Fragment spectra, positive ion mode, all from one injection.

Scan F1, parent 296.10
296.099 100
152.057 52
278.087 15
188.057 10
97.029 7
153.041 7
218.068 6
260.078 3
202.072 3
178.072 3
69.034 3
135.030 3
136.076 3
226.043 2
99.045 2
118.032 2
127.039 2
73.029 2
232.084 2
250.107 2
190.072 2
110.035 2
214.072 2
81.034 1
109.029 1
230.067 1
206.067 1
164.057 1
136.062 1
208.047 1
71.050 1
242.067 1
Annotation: Fragments with one fitting formula: 135.030 C5H3N4O+, 97.029 C5H5O2+. No confident formula. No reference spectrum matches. Observed at 0.3 min.

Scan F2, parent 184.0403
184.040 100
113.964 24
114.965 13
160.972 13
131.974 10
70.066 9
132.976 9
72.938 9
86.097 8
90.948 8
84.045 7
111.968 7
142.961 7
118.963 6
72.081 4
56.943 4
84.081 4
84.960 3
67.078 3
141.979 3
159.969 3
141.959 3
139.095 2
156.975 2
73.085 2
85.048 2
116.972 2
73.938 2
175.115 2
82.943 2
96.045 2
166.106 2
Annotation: No confident formula. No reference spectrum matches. Observed at 1.2 min.

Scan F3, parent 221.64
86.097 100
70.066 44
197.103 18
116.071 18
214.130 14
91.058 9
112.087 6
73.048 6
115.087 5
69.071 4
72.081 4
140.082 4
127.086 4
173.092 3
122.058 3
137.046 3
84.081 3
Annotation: No confident formula. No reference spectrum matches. Observed at 1.4 min.

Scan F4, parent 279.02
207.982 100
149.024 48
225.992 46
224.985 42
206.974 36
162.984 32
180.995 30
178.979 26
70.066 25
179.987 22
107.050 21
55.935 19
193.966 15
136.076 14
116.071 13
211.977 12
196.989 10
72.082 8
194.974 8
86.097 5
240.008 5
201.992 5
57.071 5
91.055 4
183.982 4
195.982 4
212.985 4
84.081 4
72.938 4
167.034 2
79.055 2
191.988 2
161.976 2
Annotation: No confident formula. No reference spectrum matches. Observed at 1.2 min.

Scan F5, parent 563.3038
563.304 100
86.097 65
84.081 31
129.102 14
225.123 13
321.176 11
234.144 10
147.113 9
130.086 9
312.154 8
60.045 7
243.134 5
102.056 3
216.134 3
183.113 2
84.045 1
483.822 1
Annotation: Fragments with one fitting formula: 130.086 C6H12NO2+, 129.102 C6H13N2O+, 86.097 C5H12N+, 84.081 C5H10N+. No confident formula. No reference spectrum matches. Observed at 1.4 min.

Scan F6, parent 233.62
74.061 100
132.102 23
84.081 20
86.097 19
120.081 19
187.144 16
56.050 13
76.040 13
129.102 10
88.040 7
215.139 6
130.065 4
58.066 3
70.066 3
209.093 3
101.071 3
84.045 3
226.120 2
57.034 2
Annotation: No confident formula. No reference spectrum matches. Observed at 0.8 min.

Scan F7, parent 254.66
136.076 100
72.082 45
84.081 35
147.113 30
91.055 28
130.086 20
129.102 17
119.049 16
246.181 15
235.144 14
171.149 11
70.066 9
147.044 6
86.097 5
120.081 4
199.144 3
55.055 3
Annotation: No confident formula. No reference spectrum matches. Observed at 1.4 min.

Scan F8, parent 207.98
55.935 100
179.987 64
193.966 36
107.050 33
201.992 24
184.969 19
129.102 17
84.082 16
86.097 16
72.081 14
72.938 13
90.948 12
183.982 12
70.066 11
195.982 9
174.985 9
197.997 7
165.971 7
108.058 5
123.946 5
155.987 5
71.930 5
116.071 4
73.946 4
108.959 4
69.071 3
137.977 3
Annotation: Reads as iron adduct ion (FeC6H6N3O2+). Observed at 1.2 min.

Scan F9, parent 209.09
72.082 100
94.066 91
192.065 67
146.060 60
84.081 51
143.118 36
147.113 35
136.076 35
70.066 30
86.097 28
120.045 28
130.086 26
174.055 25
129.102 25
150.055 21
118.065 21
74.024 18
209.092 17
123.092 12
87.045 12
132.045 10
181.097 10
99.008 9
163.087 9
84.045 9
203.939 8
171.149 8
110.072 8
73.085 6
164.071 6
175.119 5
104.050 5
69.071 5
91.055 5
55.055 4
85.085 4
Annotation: Fragments with one fitting formula: 130.086 C6H12NO2+, 129.102 C6H13N2O+, 123.092 C7H11N2+, 99.008 C4H3O3+, 94.066 C6H8N+, 87.045 C4H7O2+, 86.097 C5H12N+. No confident formula. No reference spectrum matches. Observed at 0.5 min.

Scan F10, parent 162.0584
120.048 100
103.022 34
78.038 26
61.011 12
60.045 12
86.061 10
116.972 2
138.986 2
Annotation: Fragments with one fitting formula: 86.061 C4H8NO+. No confident formula. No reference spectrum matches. Observed at 1.2 min.

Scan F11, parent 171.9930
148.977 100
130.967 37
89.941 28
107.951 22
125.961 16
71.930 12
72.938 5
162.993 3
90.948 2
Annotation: Likely inorganic or metal-containing ion. Observed at 0.2 min.

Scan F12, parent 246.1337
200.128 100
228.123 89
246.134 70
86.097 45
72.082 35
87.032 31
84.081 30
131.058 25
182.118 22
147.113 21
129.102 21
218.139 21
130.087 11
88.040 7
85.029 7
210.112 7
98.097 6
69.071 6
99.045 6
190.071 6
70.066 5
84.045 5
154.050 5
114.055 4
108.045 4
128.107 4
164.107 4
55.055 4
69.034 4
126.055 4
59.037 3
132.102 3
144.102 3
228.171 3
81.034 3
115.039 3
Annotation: Fragments with one fitting formula: 130.087 C6H12NO2+, 129.102 C6H13N2O+, 99.045 C5H7O2+, 98.097 C6H12N+, 85.029 C4H5O2+. No confident formula. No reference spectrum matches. Observed at 0.4 min.

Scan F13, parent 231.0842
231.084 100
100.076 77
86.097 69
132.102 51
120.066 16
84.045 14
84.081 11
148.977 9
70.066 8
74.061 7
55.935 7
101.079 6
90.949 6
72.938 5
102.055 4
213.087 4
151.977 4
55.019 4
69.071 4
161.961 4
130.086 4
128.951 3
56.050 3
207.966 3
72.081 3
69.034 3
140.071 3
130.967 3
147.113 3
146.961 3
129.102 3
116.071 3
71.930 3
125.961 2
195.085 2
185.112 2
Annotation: Fragments with one fitting formula: 120.066 C4H10NO3+, 102.055 C4H8NO2+, 100.076 C5H10NO+. No confident formula. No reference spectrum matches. Observed at 0.3 min.

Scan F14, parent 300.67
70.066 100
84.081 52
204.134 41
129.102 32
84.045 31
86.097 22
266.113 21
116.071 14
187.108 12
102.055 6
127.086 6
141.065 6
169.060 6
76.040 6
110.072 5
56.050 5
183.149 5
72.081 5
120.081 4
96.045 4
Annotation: Fragments with one fitting formula: 86.097 C5H12N+, 84.081 C5H10N+, 84.045 C4H6NO+, 76.040 C2H6NO2+. No confident formula. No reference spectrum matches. Observed at 1.4 min.

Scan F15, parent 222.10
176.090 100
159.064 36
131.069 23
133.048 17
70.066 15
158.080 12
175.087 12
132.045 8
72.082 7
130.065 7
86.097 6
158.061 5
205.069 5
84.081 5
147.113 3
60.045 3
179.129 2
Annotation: Fragments with one fitting formula: 130.065 C9H8N+, 86.097 C5H12N+. No confident formula. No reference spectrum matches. Observed at 0.6 min.

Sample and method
Sample origin: Arthrinium phaeospermum
MS platform: Q Exactive Plus
Preparation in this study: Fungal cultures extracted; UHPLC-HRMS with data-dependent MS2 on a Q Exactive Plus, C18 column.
Method: UHPLC-HRMS ddMS2 C18 Q Exactive Plus
Dataset: environmental fungi dataset 01
